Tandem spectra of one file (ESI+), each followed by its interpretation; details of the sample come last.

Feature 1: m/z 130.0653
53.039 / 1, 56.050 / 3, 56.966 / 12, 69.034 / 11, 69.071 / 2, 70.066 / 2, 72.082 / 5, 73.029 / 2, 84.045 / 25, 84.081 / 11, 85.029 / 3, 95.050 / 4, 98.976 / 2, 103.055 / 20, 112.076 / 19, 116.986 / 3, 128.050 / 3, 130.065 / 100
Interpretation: Best ion formula, uncertain: C9H8N+. This spectrum alone may not be enough to confirm it. CE 27.5.

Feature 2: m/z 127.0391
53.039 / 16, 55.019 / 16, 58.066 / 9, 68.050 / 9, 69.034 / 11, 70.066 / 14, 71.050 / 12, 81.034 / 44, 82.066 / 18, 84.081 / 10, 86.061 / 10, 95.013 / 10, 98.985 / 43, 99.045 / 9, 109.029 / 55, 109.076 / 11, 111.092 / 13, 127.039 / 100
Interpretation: Precursor loses H2O to 109.029, CH4O to 95.013, CH2O2 to 81.034, C2H2O3 to 53.039. By mass alone: 109.029 C6H5O2+, 99.045 C5H7O2+, 95.013 C5H3O2+, 81.034 C5H5O+. No confident formula. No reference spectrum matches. CE 27.5.

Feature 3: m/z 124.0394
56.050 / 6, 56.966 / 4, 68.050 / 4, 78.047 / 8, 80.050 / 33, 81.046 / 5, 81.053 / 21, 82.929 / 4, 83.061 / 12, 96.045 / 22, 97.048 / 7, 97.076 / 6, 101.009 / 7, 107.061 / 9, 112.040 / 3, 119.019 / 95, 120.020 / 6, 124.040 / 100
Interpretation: Best ion formula, uncertain: C6H6NO2+. This spectrum alone may not be enough to confirm it. CE 27.5.

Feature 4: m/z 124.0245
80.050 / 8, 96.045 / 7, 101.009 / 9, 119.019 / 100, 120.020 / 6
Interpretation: Likely magnesium adduct ion: MgC4H6NO2+. Confidence 0.91. CE 27.5.

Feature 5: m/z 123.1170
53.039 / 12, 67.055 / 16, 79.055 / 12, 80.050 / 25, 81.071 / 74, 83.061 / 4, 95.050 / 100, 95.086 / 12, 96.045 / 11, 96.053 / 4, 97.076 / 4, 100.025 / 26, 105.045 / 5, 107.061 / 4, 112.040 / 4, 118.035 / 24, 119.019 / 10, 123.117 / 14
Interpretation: Best ion formula, uncertain: C9H15+. This spectrum alone may not be enough to confirm it. CE 27.5.

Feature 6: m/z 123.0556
53.039 / 4 <C4H5+ loss of C2H2N2O>, 67.055 / 2, 78.035 / 2, 80.050 / 68 <C5H6N+ loss of HNCO>, 95.050 / 20, 96.045 / 24 <C5H6NO+ loss of HCN>, 100.025 / 3, 106.029 / 3 <C6H4NO+ loss of NH3>, 118.035 / 3, 119.019 / 12, 123.056 / 100 <precursor>
Interpretation: Likely Nicotinamide, NC(=O)c1cccnc1 (C6H6N2O, [M+H]+). Likely class: Pyridines and derivatives. Confidence 0.82. CE 27.5.
Structure candidates for C6H6N2O [M+H]+, most likely first: Nicotinamide, NC(=O)c1cccnc1, p=82%; something else, p=18%

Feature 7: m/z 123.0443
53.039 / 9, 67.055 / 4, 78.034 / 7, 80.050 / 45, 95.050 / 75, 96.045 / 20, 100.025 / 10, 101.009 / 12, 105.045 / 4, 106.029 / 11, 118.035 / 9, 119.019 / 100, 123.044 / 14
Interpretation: Likely formula C7H6O2 ([M+H]+, ion C7H7O2+). Much of the strong signal is not assigned to this ion. CE 27.5.

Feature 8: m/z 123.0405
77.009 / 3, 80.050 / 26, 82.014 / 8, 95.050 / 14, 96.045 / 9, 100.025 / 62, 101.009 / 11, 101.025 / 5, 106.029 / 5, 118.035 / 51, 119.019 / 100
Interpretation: Likely magnesium adduct ion: MgC4H7N2O+. Confidence 0.82. CE 27.5.

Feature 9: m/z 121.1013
53.039 / 7 <C4H5+ loss of C5H8>, 55.055 / 6 <C4H7+ loss of C5H6>, 67.055 / 3, 79.055 / 54 <C6H7+ loss of C3H6>, 91.055 / 19 <C7H7+ loss of C2H6>, 93.070 / 32 <C7H9+ loss of C2H4>, 95.050 / 18, 103.055 / 21, 105.070 / 100 <C8H9+ loss of CH4>, 106.079 / 5, 107.073 / 14, 119.086 / 14, 121.101 / 51 <precursor>
Interpretation: Best ion formula, uncertain: C9H13+. Confidence 0.81. CE 27.5.
Structure candidates, most likely first: 2,6-dimethylhept-5-en-3-yn-2-ol, CC(C)=CC#CC(C)(C)O as [M+H-H2O]+, p=9%; 1,2,4-Trimethylbenzene, Cc1ccc(C)c(C)c1 as [M+H]+, p=5%; 2-methylocta-3,5,7-trien-2-ol, C=CC=CC=CC(C)(C)O as [M+H-H2O]+, p=3%; something else, p=83%

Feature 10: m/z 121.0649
53.039 / 26 <C4H5+ loss of C4H4O>, 54.035 / 21, 55.019 / 12 <C3H3O+ loss of C5H6>, 56.966 / 28, 65.039 / 32 <C5H5+ loss of C3H4O>, 79.055 / 47 <C6H7+ loss of C2H2O>, 81.045 / 40, 82.053 / 34, 91.055 / 97 <C7H7+ loss of CH2O>, 93.070 / 79 <C7H9+ loss of CO>, 95.050 / 74 <C6H7O+ loss of C2H2>, 95.061 / 20, 103.055 / 93 <C8H7+ loss of H2O>, 105.045 / 20, 105.070 / 65, 107.073 / 51, 116.986 / 10, 121.065 / 100 <precursor>
Interpretation: Best ion formula, uncertain: C8H9O+. This spectrum alone may not be enough to confirm it. Confidence 0.81. CE 27.5.

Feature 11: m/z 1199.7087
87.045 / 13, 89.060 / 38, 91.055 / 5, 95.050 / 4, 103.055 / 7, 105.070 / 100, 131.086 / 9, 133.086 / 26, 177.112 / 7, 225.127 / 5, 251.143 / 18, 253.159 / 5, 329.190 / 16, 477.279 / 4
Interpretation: By mass alone: 133.086 C6H13O3+, 131.086 C10H11+, 105.070 C8H9+, 103.055 C8H7+, 89.060 C4H9O2+, 87.045 C4H7O2+. No confident formula. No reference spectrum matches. CE 27.5.

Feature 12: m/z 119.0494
59.061 / 4, 65.039 / 35 <C5H5+ loss of C3H2O>, 91.055 / 100 <C7H7+ loss of CO>, 92.050 / 27, 103.055 / 5, 119.049 / 20 <precursor>
Interpretation: Ion formula C8H7O+; adduct and structure open. Confidence 0.99. CE 27.5.
Structure candidates for C8H8O2 [M+H-H2O]+, most likely first: Phenylacetic acid, O=C(O)Cc1ccccc1, p=30%; something else, p=70%

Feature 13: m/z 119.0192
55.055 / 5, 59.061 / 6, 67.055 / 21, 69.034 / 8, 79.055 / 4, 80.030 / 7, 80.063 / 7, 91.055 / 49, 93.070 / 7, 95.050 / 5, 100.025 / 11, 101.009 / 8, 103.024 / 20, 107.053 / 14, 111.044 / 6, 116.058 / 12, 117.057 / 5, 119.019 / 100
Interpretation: Precursor loses H2O to 101.009. No confident formula. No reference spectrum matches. CE 27.5.

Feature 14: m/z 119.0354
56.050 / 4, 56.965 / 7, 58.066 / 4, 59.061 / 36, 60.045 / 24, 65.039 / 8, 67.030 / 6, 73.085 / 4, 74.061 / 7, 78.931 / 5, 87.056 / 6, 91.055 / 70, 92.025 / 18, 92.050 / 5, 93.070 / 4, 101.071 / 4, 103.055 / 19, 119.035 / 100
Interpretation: Best ion formula, uncertain: C5H3N4+. This spectrum alone may not be enough to confirm it. Much of the strong signal is not assigned to this ion. CE 27.5.

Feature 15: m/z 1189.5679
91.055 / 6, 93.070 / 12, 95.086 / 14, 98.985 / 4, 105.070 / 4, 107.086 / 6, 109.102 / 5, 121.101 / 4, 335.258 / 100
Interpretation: By mass alone: 109.102 C8H13+, 107.086 C8H11+, 95.086 C7H11+, 93.070 C7H9+, 91.055 C7H7+. No confident formula. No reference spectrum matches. CE 27.5.

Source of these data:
Study organism: Cucurbita moschata
Mass spectrometer: Q Exactive
Data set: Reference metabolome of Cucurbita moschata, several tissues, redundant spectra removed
